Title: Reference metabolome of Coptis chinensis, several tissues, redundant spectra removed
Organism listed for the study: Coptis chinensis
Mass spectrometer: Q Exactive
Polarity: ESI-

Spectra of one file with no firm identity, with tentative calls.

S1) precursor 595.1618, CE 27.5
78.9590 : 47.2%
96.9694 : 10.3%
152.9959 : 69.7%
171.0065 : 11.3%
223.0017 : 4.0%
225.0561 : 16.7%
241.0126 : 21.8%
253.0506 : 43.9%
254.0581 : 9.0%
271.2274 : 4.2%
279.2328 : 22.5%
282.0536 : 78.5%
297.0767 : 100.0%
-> Possibly a dimer of the ion at 297.0767. Tentative formulas, best first: C20H36O18P-, score 0.12.

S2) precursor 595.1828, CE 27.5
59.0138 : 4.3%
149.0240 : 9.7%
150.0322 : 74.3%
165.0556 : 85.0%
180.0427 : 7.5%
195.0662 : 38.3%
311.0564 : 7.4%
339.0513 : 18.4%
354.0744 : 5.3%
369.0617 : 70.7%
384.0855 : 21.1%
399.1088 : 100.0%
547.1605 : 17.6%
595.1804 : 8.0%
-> Tentative formulas, best first: C31H31O12-, score 0.77. If right, neutral C31H32O12, [M-H]-. Under C31H31O12-: assigned ions: 547.1605 C30H27O10-, 399.1088 C21H19O8-, 369.0617 C19H13O8-, 339.0513 C18H11O7-, 311.0564 C17H11O6-, 195.0662 C10H11O4-, 165.0556 C9H9O3-, 149.0240 C8H5O3-, 59.0138 C2H3O2-.

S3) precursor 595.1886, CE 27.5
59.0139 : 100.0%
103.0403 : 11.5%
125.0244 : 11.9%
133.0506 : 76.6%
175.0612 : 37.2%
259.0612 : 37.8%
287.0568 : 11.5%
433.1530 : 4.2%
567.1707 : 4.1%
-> By mass alone: 125.0244 C6H5O3-, 103.0403 C4H7O3-, 59.0139 C2H3O2-.

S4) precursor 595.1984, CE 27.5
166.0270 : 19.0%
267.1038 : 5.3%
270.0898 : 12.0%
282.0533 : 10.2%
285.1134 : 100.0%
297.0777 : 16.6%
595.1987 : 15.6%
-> Tentative formulas, best first: C35H31O9-, score 0.38; C23H35N2O16-, score 0.19.

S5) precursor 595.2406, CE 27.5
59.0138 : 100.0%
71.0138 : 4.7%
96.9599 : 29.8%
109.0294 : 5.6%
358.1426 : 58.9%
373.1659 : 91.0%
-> Likely formula C27H36O11 ([M+CH3COO]-, ion C29H39O13-).
Assigned peaks: m/z 59.0138 C2H3O2- | m/z 71.0138 C3H3O2- | m/z 109.0294 C6H5O2- | m/z 358.1426 C20H22O6-• | m/z 373.1659 C21H25O6-

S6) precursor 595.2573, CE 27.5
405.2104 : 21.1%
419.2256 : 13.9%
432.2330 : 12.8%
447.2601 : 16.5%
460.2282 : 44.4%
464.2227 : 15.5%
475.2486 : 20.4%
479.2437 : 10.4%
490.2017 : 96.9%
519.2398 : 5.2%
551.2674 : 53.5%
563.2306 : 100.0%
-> Precursor loses CH4O to 563.2306, CO2 to 551.2674, C6H8O6 to 419.2256.

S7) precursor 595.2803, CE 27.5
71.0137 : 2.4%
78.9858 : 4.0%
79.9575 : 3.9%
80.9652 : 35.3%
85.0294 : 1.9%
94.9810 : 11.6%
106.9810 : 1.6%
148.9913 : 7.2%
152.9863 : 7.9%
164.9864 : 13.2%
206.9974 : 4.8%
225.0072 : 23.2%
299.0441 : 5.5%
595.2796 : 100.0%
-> Tentatively the lipid SQMG 18:2;O (C27H48O12S, [M-H]-).
Assigned peaks: m/z 71.0137 C3H3O2- | m/z 78.9858 CH3O2S- | m/z 80.9652 HO3S- | m/z 85.0294 C4H5O2- | m/z 94.9810 CH3O3S- | m/z 106.9810 C2H3O3S- | m/z 148.9913 C4H5O4S- | m/z 152.9863 C3H5O5S- | m/z 164.9864 C4H5O5S- | m/z 206.9974 C6H7O6S- | m/z 225.0072 C6H9O7S- | m/z 299.0441 C9H15O9S- | m/z 595.2796 C27H47O12S- (precursor)

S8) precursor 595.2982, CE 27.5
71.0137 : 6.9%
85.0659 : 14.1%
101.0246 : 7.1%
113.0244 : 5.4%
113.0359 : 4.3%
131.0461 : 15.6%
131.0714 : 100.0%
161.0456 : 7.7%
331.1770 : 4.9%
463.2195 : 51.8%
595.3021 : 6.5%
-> By mass alone: 131.0714 C6H11O3-, 113.0244 C5H5O3-, 101.0246 C4H5O3-, 85.0659 C5H9O-, 71.0137 C3H3O2-. Tentative formulas, best first: C28H43N4O10-, score 0.28.

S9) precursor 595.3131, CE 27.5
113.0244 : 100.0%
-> Likely formula C31H48O11 ([M-H]-, ion C31H47O11-).
Assigned peaks: m/z 113.0244 C5H5O3-

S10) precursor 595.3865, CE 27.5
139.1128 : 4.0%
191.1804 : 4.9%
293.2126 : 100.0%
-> Tentative formulas, best first: C33H55O9-, score 0.58; C34H51N4O5-, score 0.08. If right, neutral C33H56O9, [M-H]-. Under C33H55O9-: fragments: 293.2126 C18H29O3-, 191.1804 C14H23-, 139.1128 C9H15O-.

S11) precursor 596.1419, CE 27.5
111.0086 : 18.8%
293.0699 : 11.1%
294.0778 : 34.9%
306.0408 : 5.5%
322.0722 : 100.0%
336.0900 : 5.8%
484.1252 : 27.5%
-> Tentative formulas, best first: C29H26NO13-, score 0.70; C26H30NO13S-, score 0.18; C30H30NO8S2-, score 0.10. If right, neutral C29H27NO13, [M-H]-. Under C29H26NO13-: assigned ions: 484.1252 C24H22NO10-, 322.0722 C18H12NO5-, 294.0778 C17H12NO4-, 111.0086 C5H3O3-.

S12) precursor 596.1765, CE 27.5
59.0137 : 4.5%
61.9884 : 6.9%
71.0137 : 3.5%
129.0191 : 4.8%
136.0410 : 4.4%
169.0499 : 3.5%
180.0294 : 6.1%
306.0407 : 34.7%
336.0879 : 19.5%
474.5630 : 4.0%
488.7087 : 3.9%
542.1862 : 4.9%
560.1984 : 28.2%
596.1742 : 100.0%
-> By mass alone: 71.0137 C3H3O2-, 59.0137 C2H3O2-.

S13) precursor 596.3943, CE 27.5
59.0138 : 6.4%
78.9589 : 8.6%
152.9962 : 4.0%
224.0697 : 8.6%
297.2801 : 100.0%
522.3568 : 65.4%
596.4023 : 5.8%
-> Tentatively the lipid LPC 19:0 (C27H56NO7P, [M+CH3COO]-).
Assigned peaks: m/z 59.0138 C2H3O2- | m/z 78.9589 O3P- | m/z 152.9962 C3H6O5P- | m/z 224.0697 C7H15NO5P- | m/z 297.2801 C19H37O2- | m/z 522.3568 C26H53NO7P- loss of C3H6O2

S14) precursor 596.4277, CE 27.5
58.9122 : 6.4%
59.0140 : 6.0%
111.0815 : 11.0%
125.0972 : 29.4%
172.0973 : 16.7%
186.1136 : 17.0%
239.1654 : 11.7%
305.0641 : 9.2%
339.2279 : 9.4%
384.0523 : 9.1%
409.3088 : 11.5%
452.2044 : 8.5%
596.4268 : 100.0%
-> By mass alone: 125.0972 C8H13O-, 111.0815 C7H11O-, 59.0140 C2H3O2-.

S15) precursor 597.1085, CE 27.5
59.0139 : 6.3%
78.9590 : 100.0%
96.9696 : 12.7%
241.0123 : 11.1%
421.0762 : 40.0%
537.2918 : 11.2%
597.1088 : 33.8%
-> Precursor loses C6H8O6 to 421.0762. Tentative formulas, best first: C18H30O20P-, score 0.63. Under C18H30O20P-: main product ions: 421.0762 C12H22O14P-, 241.0123 C6H10O8P-, 96.9696 H2O4P-, 78.9590 O3P-, 59.0139 C2H3O2-.
